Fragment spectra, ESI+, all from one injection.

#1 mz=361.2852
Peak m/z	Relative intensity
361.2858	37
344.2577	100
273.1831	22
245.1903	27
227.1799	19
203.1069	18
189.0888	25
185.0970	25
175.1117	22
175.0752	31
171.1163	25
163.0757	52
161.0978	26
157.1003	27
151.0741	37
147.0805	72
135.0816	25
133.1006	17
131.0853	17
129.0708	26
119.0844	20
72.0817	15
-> The ion is C22H37N2O2+. Retention 5.5 min.
Peaks: 72.0817 C4H10N+ | 129.0708 C10H9+ | 131.0853 C10H11+ | 133.1006 C10H13+ | 135.0816 C9H11O+ | 147.0805 C10H11O+ | 163.0757 C10H11O2+ (loss of C12H26N2) | 171.1163 C13H15+ (loss of C9H22N2O2) | 175.0752 C11H11O2+ (loss of C11H26N2) | 175.1117 C12H15O+ (loss of C10H22N2O) | 185.0970 C13H13O+ (loss of C9H24N2O) | 203.1069 C13H15O2+ (loss of C9H22N2) | 227.1799 C17H23+ (loss of C5H14N2O2) | 245.1903 C17H25O+ (loss of C5H12N2O) | 361.2858 C22H37N2O2+ (precursor)

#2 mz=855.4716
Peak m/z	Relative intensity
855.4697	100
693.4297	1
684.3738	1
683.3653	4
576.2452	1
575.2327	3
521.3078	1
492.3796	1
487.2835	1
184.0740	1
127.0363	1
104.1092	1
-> Tentative composition C42H72NaO16+. Retention 7.7 min.
Peaks: 127.0363 C4H8NaO3+ | 184.0740 C9H12O4+• | 521.3078 C27H46NaO8+ | 683.3653 C35H55O13+ (loss of C7H17NaO3) | 684.3738 C35H56O13+• | 693.4297 C31H65O16+ (loss of C11H7Na) | 855.4697 C42H72NaO16+ (precursor)

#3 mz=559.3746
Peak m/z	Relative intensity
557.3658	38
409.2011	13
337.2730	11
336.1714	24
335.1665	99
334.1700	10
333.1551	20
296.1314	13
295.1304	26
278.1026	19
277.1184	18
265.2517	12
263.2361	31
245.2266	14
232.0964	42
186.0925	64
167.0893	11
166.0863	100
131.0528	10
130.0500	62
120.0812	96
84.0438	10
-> C32H51N2O6+; most likely C32H50N2O6 as [M+H]+. No structure assigned. Likely class: Carboxylic acids and derivatives. This scan alone may not settle the call. Retention 8.2 min.
Candidates for C32H50N2O6 [M+H]+, with the chance of each: CCCCCCCCC=CCCCCCCCC(=O)NC(CCC(=O)NC(Cc1ccccc1)C(=O)O)C(=O)O (in silico): 18% | not listed: 82%
Peaks: 84.0438 C4H6NO+ | 120.0812 C8H10N+ | 130.0500 C5H8NO3+ | 166.0863 C9H12NO2+ | 186.0925 C12H12NO+ | 232.0964 C13H14NO3+ | 245.2266 C18H29+ | 277.1184 C14H17N2O4+ | 278.1026 C14H16NO5+ | 295.1304 C14H19N2O5+

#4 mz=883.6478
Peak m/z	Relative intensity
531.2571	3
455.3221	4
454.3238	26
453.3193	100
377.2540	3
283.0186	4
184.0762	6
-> [2M+Na]+ of C24H46O6; a weak lead is [2-(2,3-dihydroxypropoxy)-3-hydroxypropyl] octadec-9-enoate, CCCCCCCCC=CCCCCCCCC(=O)OCC(CO)OCC(O)CO or something close to it. Likely class: Glycerolipids. Another ion of the same compound would help confirm this. Retention 8.3 min.
Peaks: 453.3193 C24H46NaO6+

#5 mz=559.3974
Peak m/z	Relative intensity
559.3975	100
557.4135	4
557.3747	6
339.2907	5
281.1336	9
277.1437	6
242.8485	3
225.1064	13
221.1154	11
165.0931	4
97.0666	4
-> Tentative composition C32H56NaO6+. This scan alone may not settle the call. Retention 9.9 min.

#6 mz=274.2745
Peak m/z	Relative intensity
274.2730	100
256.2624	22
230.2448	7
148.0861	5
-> Tentative composition C16H36NO2+. Retention 10.0 min.

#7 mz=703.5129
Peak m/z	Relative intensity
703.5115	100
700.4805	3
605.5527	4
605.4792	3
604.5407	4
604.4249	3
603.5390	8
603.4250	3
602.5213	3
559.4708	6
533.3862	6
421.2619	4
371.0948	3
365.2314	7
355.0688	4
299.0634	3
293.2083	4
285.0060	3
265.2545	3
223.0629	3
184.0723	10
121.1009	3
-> No confident formula. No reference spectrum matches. Retention 10.2 min.

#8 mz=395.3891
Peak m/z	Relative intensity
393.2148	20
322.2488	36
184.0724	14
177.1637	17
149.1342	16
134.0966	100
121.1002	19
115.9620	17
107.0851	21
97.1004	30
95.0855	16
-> By mass alone: 134.0966 C9H12N+, 95.0855 C7H11+. No confident formula. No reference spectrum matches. Retention 10.5 min.

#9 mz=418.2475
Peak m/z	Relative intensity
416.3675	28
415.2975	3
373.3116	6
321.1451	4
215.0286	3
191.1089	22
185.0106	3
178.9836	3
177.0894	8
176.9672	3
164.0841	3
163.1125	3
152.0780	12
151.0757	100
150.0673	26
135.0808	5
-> By mass alone: 151.0757 C9H11O2+, 135.0808 C9H11O+. No confident formula. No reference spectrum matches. Retention 10.8 min.

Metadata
Source given for the study: food metagenome
Acquired on: maXis
Preparation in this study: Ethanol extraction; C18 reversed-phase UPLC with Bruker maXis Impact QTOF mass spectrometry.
Extract: ethanol
Method: C18 RP-UPLC, Bruker maXis Impact QTOF
Material: food
Project: ONR - Human Diet - QTOF
